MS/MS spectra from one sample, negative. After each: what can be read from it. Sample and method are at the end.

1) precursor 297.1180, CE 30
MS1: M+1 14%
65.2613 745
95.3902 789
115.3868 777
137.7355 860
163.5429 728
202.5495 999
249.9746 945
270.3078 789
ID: Ion formula probably C11H21O9-. A better scan would help confirm this. Much of the strong signal is not assigned to this ion. Eluted at 5.7 min.

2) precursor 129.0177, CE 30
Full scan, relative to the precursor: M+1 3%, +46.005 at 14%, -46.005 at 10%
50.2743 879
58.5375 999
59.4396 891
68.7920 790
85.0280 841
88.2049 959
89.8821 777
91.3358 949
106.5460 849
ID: Composition C5H5O4-; not identified further. Possibly formed in the source. Much of the strong signal is not assigned to this ion. Eluted at 5.7 min.

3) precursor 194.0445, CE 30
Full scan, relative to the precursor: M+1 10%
93.0329 391 <C6H5O->
94.9610 30
150.0545 999 <C8H8NO2- (CO2 lost)>
194.0442 374 <precursor>
ID: C9H8NO4-; most likely C9H9NO4 as [M-H]-. No structure assigned. Eluted at 5.8 min.
Structure candidates for C9H9NO4 [M-H]-, most likely first: Salicyluric acid, O=C(O)CNC(=O)c1ccccc1O (5%); m-Hydroxyhippuric acid, O=C(O)CNC(=O)c1cccc(O)c1 (4%); CNC(=O)c1ccc(O)cc1C(=O)O (in silico) (3%); something else (88%)

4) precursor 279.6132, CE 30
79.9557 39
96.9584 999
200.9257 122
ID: Likely multiply charged ion. Another ion of the same compound would help confirm this. Eluted at 5.8 min.

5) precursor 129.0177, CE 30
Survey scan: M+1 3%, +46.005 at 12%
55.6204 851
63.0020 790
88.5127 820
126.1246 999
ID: Ion formula probably C5H5O4-. A better scan would help confirm this. Much of the strong signal is not assigned to this ion. Eluted at 5.8 min.

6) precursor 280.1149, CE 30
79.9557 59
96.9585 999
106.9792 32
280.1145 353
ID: Likely inorganic or metal-containing ion. Eluted at 5.8 min.

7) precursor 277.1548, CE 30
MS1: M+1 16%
91.0538 83 <C7H7->
130.0858 375 <C6H12NO2->
141.1018 255 <C7H13N2O->
199.9501 16
216.1381 42 <C14H18NO- (CH3NO2 lost)>
277.1547 999 <precursor>
ID: [M-H]- of C15H22N2O3; a weak lead is H-Phe-Leu-OH, CC(C)CC(NC(=O)C(N)Cc1ccccc1)C(=O)O or something close to it. Eluted at 5.8 min.
Structure candidates for C15H22N2O3 [M-H]-, most likely first: H-Phe-Leu-OH, CC(C)CC(NC(=O)C(N)Cc1ccccc1)C(=O)O (18%); Phenylalanylisoleucine, CCC(C)C(NC(=O)C(N)Cc1ccccc1)C(=O)O (12%); something else (70%)

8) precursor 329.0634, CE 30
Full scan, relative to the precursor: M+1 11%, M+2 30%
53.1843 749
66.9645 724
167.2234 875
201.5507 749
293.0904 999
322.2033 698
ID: Composition C11H18ClO9-; not identified further. Another ion of the same compound would help confirm this. Much of the strong signal is not assigned to this ion. Eluted at 5.8 min.

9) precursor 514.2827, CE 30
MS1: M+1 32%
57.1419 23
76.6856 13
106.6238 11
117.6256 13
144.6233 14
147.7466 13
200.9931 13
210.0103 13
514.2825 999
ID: Ion formula probably C26H44NO7S-. A better scan would help confirm this. Eluted at 5.9 min.

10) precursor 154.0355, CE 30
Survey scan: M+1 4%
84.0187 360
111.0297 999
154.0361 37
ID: C4H4N5O2-; most likely C4H5N5O2 as [M-H]-. No structure assigned. A better scan would help confirm this. Eluted at 5.9 min.

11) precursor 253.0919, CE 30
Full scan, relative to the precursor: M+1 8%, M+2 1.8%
51.9320 40
72.9253 41
89.0227 999 <C3H5O3->
99.9565 47
ID: C9H17O8-; most likely C9H18O8 as [M-H]-. No structure assigned. Eluted at 5.9 min.
Structure candidates for C9H18O8 [M-H]-, most likely first: 2-(alpha-galactosyl)glycerol, OCC(CO)OC1OC(CO)C(O)C(O)C1O (31%); something else (69%)

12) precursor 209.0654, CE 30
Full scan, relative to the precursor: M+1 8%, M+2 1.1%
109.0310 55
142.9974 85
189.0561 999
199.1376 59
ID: Composition C7H13O7-; not identified further. A better scan would help confirm this. Much of the strong signal is not assigned to this ion. Eluted at 6.0 min.

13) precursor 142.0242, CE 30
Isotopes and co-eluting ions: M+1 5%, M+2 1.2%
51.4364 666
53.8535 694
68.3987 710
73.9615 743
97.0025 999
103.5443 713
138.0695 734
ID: Ion formula probably C4H4N3O3-. A better scan would help confirm this. Much of the strong signal is not assigned to this ion. Eluted at 6.0 min.

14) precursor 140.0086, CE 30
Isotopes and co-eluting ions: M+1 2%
52.5567 96
55.9425 93
90.3775 108
95.3543 100
97.0025 999 <C3HN2O2- (HNCO lost)>
100.8263 106
111.2976 92
131.6897 116
134.5266 102
ID: C4H2N3O3-; most likely C4H3N3O3 as [M-H]-. No structure assigned. A better scan would help confirm this. Eluted at 6.0 min.

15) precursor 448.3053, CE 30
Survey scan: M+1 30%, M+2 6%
74.0231 418 <C2H4NO2->
202.5731 18
386.3047 15
448.3049 999 <precursor>
ID: Composition C26H42NO5-; not identified further. Eluted at 6.0 min.

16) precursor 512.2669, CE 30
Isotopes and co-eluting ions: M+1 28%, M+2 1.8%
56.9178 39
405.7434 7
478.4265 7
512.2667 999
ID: Ion formula probably C26H42NO7S-. A better scan would help confirm this. Eluted at 6.0 min.

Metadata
Mass spectrometer: Thermo Q Exactive Plus Orbitrap
Run type: pooled QC
Method: HILIC, negative mode
Run details: material: Jejunum
Project: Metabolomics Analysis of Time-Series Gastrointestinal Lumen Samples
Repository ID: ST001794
